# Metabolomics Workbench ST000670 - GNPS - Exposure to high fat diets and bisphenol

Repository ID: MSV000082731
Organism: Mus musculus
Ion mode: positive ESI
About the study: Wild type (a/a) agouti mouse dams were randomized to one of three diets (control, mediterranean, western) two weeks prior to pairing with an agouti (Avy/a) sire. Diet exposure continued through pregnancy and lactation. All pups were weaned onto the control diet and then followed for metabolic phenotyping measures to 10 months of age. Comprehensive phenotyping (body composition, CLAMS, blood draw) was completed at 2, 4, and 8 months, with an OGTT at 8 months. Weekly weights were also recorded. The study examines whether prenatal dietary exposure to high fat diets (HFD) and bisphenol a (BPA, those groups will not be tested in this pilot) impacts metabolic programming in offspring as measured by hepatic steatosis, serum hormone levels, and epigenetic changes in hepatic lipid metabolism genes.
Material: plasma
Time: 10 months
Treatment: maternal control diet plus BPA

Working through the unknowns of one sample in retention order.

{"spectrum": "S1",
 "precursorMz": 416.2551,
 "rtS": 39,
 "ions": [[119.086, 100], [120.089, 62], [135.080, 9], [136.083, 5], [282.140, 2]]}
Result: Low-mass fragments fit 119.086 C9H11+. Candidate ion formulas, none certain: C23H34N3O4+ (score 0.22, explains 85%). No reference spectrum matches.

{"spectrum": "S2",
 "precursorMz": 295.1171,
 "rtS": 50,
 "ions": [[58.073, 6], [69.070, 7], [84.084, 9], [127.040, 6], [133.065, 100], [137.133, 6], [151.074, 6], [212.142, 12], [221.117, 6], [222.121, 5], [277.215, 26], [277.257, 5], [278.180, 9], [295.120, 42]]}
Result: Neutral losses: C6H10O5 to 133.065. Low-mass fragments fit 137.133 C10H17+, 127.040 C6H7O3+, 69.070 C5H9+. Candidate ion formulas, none certain: C15H19O6+ (score 0.24, explains 38%). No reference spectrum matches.

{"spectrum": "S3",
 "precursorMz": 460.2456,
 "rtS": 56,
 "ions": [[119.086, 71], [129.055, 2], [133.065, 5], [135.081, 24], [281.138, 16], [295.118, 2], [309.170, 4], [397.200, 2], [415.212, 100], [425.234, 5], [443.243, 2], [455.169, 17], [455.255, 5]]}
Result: Low-mass fragments fit 135.081 C9H11O+, 119.086 C9H11+. Candidate ion formulas, none certain: C24H34N3O6+ (score 0.13, explains 86%). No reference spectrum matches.

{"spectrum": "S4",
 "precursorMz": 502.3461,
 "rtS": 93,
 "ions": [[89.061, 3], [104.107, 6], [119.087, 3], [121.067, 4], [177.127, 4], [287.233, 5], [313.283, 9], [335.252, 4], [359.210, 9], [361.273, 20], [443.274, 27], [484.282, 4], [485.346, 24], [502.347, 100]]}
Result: Neutral losses: C3H9N to 443.274. Low-mass fragments fit 119.087 C9H11+, 104.107 C5H14NO+. Possible markers: 104.107 (choline). No confident formula. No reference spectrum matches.

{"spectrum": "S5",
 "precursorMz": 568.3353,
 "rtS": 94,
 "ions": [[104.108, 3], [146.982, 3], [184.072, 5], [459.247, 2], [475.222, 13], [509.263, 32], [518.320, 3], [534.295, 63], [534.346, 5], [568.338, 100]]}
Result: Tentatively the lipid LPC 20:3 (C28H52NO7P, [M+Na]+).
Fragment ions: 104.108 = C5H14NO+; 146.982 = C2H5NaO4P+; 509.263 = C25H43NaO7P+ loss of C3H9N; 518.320 = C24H50NNaO7P+ loss of C4H2; 568.338 = C28H52NNaO7P+ precursor

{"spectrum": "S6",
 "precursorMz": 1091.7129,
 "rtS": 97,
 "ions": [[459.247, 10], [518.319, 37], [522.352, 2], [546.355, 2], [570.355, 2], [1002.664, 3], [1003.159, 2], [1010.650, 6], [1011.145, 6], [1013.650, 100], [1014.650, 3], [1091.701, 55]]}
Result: Ion formula probably C56H105N2O14P2+. This ion alone may not settle the call.
Fragment ions: 1010.650 = C51H98NO14P2+ loss of C5H7N; 1091.701 = C56H105N2O14P2+ precursor

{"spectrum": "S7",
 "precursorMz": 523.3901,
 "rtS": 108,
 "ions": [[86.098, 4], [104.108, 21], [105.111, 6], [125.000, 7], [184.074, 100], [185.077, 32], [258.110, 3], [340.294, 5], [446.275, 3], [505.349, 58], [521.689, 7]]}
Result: Tentatively the lipid LPC O-18:2 (C26H52NO6P, [M+NH4]+).
Fragment ions: 104.108 = C5H14NO+; 125.000 = C2H6O4P+; 184.074 = C5H15NO4P+

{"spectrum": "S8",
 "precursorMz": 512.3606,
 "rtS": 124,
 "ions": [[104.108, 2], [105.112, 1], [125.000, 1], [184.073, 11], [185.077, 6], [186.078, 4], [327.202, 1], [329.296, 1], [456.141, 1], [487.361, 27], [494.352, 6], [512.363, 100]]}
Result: Neutral losses: H2O to 494.352. Low-mass fragments fit 104.108 C5H14NO+. No confident formula. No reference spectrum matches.

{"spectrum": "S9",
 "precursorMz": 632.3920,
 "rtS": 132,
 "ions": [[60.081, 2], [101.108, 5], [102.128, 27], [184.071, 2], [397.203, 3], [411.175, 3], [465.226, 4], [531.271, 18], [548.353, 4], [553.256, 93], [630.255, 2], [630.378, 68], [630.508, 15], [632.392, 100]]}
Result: Low-mass fragments fit 102.128 C6H16N+, 101.108 C5H13N2+. No confident formula. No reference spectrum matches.

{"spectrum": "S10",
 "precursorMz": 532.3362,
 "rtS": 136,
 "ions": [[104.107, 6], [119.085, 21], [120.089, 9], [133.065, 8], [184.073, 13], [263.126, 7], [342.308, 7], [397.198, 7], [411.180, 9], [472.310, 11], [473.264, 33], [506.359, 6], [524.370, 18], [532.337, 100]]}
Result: Neutral losses: C3H9N to 473.264. Low-mass fragments fit 119.085 C9H11+, 104.107 C5H14NO+. Possible markers: 104.107 (choline). No confident formula. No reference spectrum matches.

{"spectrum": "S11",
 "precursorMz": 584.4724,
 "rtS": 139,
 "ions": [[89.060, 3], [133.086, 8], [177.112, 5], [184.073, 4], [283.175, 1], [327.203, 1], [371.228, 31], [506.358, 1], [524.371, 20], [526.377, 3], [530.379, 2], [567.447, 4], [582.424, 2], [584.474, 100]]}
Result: Tentatively CCCCCCCCCCCCCCOCCOCCOCCOCCOCCOCCOCCOCCO or a related isomer (C30H62O9, [M+NH4]+).
Ranked candidates for C30H62O9 [M+NH4]+: CCCCCCCCCCCCCCOCCOCCOCCOCCOCCOCCOCCOCCO 0.42; CCCCCCCCCCCCC(C)OCCOCCOCCOCCOCCOCCOCCOCCO (in silico) 0.05; none of these 0.53
Fragment ions: 89.060 = C4H9O2+; 133.086 = C6H13O3+; 177.112 = C8H17O4+; 184.073 = C9H12O4+•; 283.175 = C12H27O7+; 327.203 = C14H31O8+; 371.228 = C16H35O9+; 567.447 = C30H63O9+ loss of NH3; 584.474 = C30H66NO9+ precursor

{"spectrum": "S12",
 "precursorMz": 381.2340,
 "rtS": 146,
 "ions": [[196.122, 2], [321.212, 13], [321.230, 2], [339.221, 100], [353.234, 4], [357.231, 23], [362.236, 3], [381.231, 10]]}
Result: Neutral losses: C2H2O to 339.221, C2H4O2 to 321.212. No confident formula. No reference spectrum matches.

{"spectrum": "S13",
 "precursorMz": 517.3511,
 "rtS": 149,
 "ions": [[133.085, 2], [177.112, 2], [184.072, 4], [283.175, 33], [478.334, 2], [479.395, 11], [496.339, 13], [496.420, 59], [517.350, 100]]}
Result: The ion is C26H54KO7+. This ion alone may not settle the call.

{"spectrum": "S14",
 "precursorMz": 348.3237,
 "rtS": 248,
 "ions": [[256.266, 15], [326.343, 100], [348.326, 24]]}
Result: Ion formula probably C21H43NNaO+. This ion alone may not settle the call. Some main peaks are unassigned, so the spectrum may be mixed.

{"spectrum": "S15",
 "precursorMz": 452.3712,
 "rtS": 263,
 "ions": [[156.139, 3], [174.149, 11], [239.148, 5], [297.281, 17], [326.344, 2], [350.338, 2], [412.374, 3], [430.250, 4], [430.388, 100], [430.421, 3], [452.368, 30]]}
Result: The ion is C25H51NNaO4+. This ion alone may not settle the call. Some main peaks are unassigned, so the spectrum may be mixed.
